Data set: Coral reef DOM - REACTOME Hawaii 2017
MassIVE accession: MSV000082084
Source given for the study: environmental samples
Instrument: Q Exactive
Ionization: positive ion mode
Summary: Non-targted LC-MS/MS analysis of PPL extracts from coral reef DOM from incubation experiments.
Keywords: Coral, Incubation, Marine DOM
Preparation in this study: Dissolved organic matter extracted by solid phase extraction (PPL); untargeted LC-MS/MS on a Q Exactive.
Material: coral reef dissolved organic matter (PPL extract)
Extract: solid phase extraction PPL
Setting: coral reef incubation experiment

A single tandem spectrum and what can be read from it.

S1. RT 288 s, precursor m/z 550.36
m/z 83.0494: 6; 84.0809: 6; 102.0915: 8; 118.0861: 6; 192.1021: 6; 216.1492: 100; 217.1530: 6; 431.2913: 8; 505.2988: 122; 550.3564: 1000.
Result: Low-mass fragments fit 102.0915 C5H12NO+, 84.0809 C5H10N+.
